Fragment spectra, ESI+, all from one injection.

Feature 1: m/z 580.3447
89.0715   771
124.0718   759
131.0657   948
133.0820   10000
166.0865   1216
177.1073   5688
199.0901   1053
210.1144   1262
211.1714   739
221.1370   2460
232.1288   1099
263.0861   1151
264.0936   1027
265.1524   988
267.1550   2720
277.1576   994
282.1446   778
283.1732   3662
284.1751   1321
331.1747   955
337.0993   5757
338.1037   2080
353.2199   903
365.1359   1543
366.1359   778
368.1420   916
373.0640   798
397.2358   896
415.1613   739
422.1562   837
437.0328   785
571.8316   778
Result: Small ions: 166.0865 C9H12NO2+, 89.0715 C3H9N2O+. Formula: undetermined. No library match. Observed at 247 s.

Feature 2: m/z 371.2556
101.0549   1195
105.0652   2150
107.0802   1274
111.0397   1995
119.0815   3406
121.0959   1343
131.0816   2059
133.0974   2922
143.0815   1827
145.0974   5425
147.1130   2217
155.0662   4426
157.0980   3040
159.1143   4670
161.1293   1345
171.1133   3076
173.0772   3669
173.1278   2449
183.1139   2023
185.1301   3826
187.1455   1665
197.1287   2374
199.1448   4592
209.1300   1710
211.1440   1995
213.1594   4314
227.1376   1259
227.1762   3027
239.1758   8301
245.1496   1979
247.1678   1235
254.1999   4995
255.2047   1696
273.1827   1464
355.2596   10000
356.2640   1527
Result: Small ions: 105.0652 C3H9N2O2+. Formula: undetermined. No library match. Observed at 326 s.

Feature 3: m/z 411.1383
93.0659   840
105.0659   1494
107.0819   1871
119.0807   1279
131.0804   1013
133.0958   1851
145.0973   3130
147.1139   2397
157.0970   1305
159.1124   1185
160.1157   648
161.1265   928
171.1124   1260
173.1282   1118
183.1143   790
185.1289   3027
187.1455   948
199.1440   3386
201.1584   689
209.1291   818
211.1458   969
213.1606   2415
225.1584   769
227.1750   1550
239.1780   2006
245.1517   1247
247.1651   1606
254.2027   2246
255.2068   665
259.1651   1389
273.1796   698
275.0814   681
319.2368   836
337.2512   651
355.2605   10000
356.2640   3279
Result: Small ions: 171.1124 C8H15N2O2+, 159.1124 C7H15N2O2+, 157.0970 C7H13N2O2+, 131.0804 C5H11N2O2+, 119.0807 C4H11N2O2+, 105.0659 C3H9N2O2+. Formula: undetermined. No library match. Observed at 326 s.

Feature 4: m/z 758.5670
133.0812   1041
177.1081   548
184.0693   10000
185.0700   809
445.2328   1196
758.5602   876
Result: Composition C42H81NO8P+; not identified further. Observed at 478 s.

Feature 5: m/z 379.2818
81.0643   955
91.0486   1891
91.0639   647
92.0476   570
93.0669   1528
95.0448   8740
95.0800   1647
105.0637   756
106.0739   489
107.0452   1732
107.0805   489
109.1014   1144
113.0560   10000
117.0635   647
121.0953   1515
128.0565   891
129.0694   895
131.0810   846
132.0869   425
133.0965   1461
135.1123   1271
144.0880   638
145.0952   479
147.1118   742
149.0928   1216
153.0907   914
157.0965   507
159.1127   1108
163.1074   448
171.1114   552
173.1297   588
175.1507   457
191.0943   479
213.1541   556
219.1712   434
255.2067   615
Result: Tentative composition C23H39O4+. A better scan would help confirm this. Some main peaks are unassigned, so the spectrum may be mixed. Observed at 495 s.

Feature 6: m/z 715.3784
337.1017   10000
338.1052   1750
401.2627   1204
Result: Formula candidates: C38H55N2O11+ (score 0.12, explains 100%). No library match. Observed at 495 s.

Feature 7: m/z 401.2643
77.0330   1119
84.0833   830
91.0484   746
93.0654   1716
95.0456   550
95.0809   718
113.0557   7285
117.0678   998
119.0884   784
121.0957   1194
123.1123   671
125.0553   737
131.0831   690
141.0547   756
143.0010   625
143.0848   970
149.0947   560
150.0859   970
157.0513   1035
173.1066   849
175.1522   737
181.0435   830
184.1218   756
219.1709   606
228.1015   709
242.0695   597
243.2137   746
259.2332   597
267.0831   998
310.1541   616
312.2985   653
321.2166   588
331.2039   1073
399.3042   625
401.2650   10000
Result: Tentative composition C23H38NaO4+. This ion alone may not settle the call. Some main peaks are unassigned, so the spectrum may be mixed. Observed at 496 s.

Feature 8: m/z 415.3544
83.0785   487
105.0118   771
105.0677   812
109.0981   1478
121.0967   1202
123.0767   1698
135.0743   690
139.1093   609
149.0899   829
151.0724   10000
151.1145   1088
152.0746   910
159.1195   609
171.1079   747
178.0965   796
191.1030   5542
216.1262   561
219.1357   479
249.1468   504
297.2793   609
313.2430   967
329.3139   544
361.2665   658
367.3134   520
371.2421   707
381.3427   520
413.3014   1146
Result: Tentative composition C28H47O2+. A better scan would help confirm this. Some main peaks are unassigned, so the spectrum may be mixed. Observed at 546 s.

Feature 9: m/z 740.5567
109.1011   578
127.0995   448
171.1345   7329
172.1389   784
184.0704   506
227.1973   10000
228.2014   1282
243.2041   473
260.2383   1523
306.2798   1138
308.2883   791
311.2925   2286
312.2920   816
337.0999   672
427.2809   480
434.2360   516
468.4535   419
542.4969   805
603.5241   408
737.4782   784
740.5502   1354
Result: Tentative composition C42H79NO7P+. This ion alone may not settle the call. Some main peaks are unassigned, so the spectrum may be mixed. Observed at 561 s.

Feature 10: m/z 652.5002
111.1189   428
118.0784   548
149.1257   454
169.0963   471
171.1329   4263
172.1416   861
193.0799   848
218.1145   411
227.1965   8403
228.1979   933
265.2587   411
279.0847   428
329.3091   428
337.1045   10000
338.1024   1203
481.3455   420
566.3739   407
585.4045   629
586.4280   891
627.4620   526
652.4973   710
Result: Tentative composition C34H70NO10+. The call may need more than this one scan. Some main peaks are unassigned, so the spectrum may be mixed. Observed at 568 s.

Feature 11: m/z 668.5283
107.0792   405
133.0800   619
135.1150   430
177.1075   723
200.0818   451
207.1188   535
229.0844   476 C14H13O3+
265.1678   401
295.2373   531
311.2928   10000 C20H39O2+
312.2904   2461 C19H38NO2+
313.2996   485
325.1969   1091
337.1089   456
355.3125   414
365.1410   903
395.3656   602
465.3817   485
498.3417   418
511.4047   418
599.4241   3364
600.4305   2316
601.4520   493
610.4635   460
621.4147   685
622.4045   1086
665.4638   1295
665.5087   422
665.5649   890
668.5356   401 precursor
Result: Tentative composition C35H74NO10+. Confidence 0.59. Observed at 591 s.

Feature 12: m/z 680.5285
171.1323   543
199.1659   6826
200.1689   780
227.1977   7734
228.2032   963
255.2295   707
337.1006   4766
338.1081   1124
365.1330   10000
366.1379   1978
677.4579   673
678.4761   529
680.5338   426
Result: Tentative composition C36H74NO10+. Observed at 600 s.

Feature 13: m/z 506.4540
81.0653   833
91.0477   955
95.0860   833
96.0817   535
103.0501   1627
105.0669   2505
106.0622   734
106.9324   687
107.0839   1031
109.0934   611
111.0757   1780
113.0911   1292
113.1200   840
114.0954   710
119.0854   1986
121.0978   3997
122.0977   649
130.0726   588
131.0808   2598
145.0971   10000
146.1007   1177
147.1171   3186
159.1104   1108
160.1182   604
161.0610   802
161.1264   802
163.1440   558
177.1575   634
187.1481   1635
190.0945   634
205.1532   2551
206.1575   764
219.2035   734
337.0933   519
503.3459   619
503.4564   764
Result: Small ions: 147.1171 C11H15+, 131.0808 C5H11N2O2+, 119.0854 C9H11+, 103.0501 C3H7N2O2+, 95.0860 C7H11+. Formula: undetermined. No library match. Observed at 705 s.

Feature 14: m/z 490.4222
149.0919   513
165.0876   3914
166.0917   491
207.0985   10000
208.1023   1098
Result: Tentative composition C31H56NO3+. A better scan would help confirm this. Some main peaks are unassigned, so the spectrum may be mixed. Observed at 728 s.

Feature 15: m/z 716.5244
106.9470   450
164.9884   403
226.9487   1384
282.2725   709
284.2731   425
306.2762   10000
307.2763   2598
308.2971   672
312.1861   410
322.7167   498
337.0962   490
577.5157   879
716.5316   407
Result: Tentative composition C39H75NO8P+. This ion alone may not settle the call. Observed at 791 s.

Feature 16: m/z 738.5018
81.0660   486
90.9763   720
91.0124   677
109.0268   565
115.0691   507
158.9612   800
175.1433   528
177.1195   534
184.0720   1265
195.0044   720
226.9275   464
290.1531   459 C20H20NO+
306.2740   1136
313.2675   1473
314.2729   486
319.1068   539
325.2289   560
328.2548   475
337.0983   784
342.7672   747
395.3588   560
426.2384   923
433.2325   10000
434.2303   2455 C20H37NO7P+
434.3052   757
435.2875   534 C22H44O6P+
457.2262   502
459.2592   491
474.7052   448
577.5092   518
637.5869   443
666.8237   608
697.4843   651
734.1380   453
736.5051   614
738.5041   2710 precursor
Result: Likely LNAPE 16:0/N-18:2, CCCCCC=CCC=CCCCCCCCC(=O)NCCOP(=O)(O)OCC(O)COC(=O)CCCCCCCCCCCCCCC or a close isomer (C39H74NO8P, [M+Na]+). Class: Glycerophospholipids. Confidence 0.75. Observed at 792 s.

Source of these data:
Source: Homo sapiens
Mass spectrometer: maXis
Study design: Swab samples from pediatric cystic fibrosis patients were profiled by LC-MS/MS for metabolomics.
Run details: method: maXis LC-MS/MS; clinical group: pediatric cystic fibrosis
Data set: Pediatric CF samples
Keywords: Cystic fibrosis, pediatric
